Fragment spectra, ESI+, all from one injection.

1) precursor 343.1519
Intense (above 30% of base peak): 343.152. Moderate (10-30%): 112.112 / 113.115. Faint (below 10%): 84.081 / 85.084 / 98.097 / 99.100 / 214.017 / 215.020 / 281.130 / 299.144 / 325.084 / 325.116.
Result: [M+H]+ of C15H23N3O4S, probably Sulpiride, CCN1CCCC1CNC(=O)c1cc(S(N)(=O)=O)ccc1OC. Class: Benzene and substituted derivatives. What was isolated is the M+1 isotope of that ion. Estimated probability 0.86. Eluted at 170 s.

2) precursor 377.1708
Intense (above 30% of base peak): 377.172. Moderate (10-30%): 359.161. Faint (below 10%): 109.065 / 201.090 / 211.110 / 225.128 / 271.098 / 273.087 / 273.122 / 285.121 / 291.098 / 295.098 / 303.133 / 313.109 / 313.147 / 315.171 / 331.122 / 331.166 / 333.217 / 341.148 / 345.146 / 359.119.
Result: Ion C19H25N2O6+, likely [M+H]+ of C19H24N2O6; structure open. Estimated probability 0.82. Eluted at 210 s.
Annotated peaks: 377.172 precursor | 359.161 C19H23N2O5+ loss of H2O | 315.171 C18H23N2O3+ loss of CH2O3 | 303.133 C16H19N2O4+ loss of C3H6O2 | 291.098 C14H15N2O5+ loss of C5H10O | 285.121 C13H19NO6+• | 273.087 C14H13N2O4+ loss of C5H12O2 | 225.128 C16H17O+ loss of C3H8N2O5 | 201.090 C13H13O2+ loss of C6H12N2O4 | 109.065 C7H9O+
Candidates for C19H24N2O6 [M+H]+, with the chance of each: COc1cc2c(cc1OC)CN1C(=O)N(CCCCCC(=O)O)C(=O)C1C2 (0.25) | not listed (0.75)

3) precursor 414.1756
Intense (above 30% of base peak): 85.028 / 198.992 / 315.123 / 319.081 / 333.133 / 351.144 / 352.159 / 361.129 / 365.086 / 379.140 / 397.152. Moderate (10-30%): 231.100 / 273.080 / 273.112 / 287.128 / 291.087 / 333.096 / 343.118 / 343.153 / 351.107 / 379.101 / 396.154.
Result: Best ion formula, uncertain: C19H28NO9+. Another ion of the same compound would help confirm this. Estimated probability 0.68. Eluted at 229 s.
Annotated peaks: 379.140 C19H23O8+ loss of H2O + NH3 | 361.129 C19H21O7+ loss of 2 H2O + NH3 | 351.144 C18H23O7+ loss of CH5NO2 | 351.107 C17H19O8+ loss of C2H9NO | 343.118 C19H19O6+ loss of H9NO3 | 333.133 C18H21O6+ loss of CH7NO3 | 319.081 C16H15O7+ loss of C3H13NO2 | 315.123 C18H19O5+ loss of CH9NO4 | 287.128 C17H19O4+ loss of C2H9NO5 | 273.112 C16H17O4+ loss of C3H11NO5 | 85.028 C4H5O2+

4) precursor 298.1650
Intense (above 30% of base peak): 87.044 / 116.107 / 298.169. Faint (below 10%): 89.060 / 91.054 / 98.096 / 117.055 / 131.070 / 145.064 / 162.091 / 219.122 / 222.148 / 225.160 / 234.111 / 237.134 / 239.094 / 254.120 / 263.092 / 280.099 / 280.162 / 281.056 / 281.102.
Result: Ion C15H24NO5+, likely [M+H]+ of C15H23NO5; structure open. Estimated probability 0.83. Eluted at 206 s.
Annotated peaks: 219.122 C10H19O5+ loss of C5H5N | 131.070 C6H11O3+ loss of C9H13NO2 | 117.055 C5H9O3+ loss of C10H15NO2 | 116.107 C6H14NO+ loss of C9H10O4 | 98.096 C6H12N+ | 89.060 C4H9O2+ | 87.044 C4H7O2+
Candidates for C15H23NO5 [M+H]+, with the chance of each: COC(=O)c1ccc(OCC(O)CNC(C)C)c(OC)c1 (0.08) | COCC(=O)c1ccc(OCC(O)CNC(C)C)cc1O (in silico) (0.03) | not listed (0.89)

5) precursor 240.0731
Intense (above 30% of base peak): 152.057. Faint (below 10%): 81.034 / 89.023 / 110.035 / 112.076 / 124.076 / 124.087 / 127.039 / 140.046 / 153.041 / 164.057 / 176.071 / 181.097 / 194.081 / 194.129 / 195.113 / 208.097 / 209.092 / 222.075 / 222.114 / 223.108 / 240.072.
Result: Tentatively 9-Carboxymethoxymethylguanine, Nc1nc2c(ncn2COCC(=O)O)c(=O)[nH]1 (C8H9N5O4, [M+H]+). Class: Imidazopyrimidines. Estimated probability 0.65. Eluted at 59 s.
Annotated peaks: 240.072 precursor | 164.057 C6H6N5O+ loss of C2H4O3 | 153.041 C5H5N4O2+ loss of C3H5NO2 | 152.057 C5H6N5O+ loss of C3H4O3
Candidates for C8H9N5O4 [M+H]+, with the chance of each: 9-Carboxymethoxymethylguanine, Nc1nc2c(ncn2COCC(=O)O)c(=O)[nH]1 (0.65) | not listed (0.35)

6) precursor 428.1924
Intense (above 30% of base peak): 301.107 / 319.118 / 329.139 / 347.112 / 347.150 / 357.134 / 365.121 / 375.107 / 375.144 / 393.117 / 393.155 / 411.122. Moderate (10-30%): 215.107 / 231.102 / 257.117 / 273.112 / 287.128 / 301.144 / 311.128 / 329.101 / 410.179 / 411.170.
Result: Ion C20H30NO9+, likely [M+NH4]+ of C20H26O9; structure open. Estimated probability 0.94. Eluted at 219 s.
Annotated peaks: 393.155 C20H25O8+ loss of H2O + NH3 | 375.144 C20H23O7+ loss of 2 H2O + NH3 | 357.134 C20H21O6+ loss of H9NO3 | 347.112 C18H19O7+ loss of C2H11NO2 | 329.139 C19H21O5+ loss of CH9NO4 | 329.101 C18H17O6+ loss of C2H13NO3 | 319.118 C17H19O6+ loss of C3H11NO3 | 311.128 C19H19O4+ loss of CH11NO5 | 301.144 C18H21O4+ loss of C2H9NO5 | 301.107 C17H17O5+ loss of C3H13NO4 | 287.128 C17H19O4+ loss of C3H11NO5 | 231.102 C14H15O3+ loss of C6H15NO6 | 215.107 C14H15O2+

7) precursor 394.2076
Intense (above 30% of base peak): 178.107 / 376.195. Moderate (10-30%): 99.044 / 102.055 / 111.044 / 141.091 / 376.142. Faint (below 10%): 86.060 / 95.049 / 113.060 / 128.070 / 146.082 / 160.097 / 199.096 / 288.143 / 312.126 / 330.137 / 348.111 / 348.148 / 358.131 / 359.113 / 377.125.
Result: By mass alone: 160.097 C7H14NO3+, 146.082 C6H12NO3+, 141.091 C8H13O2+, 128.070 C6H10NO2+, 111.044 C6H7O2+, 102.055 C4H8NO2+, 99.044 C5H7O2+, 86.060 C4H8NO+. No confident formula. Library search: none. Eluted at 197 s.

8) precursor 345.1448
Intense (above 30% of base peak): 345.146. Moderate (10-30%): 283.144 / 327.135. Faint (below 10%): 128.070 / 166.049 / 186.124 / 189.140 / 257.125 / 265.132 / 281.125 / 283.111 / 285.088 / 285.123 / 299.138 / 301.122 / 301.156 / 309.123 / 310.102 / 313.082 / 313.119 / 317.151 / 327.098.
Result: Composition C18H21N2O5+; not identified further. Estimated probability 0.98. Eluted at 212 s.
Annotated peaks: 345.146 precursor | 309.123 C18H17N2O3+ loss of 2 H2O | 299.138 C17H19N2O3+ loss of CH2O2 | 285.123 C16H17N2O3+ loss of C2H4O2 | 285.088 C15H13N2O4+ loss of C3H8O | 283.144 C17H19N2O2+ loss of CH2O3 | 166.049 C8H8NO3+ loss of C10H13NO2 | 128.070 C6H10NO2+

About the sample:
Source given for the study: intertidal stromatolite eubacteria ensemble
MS platform: Q Exactive
Method: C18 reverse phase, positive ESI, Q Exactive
Material: pool water (dissolved organic matter)
Setting: stromatolite barrage pool
Site: S1
Title: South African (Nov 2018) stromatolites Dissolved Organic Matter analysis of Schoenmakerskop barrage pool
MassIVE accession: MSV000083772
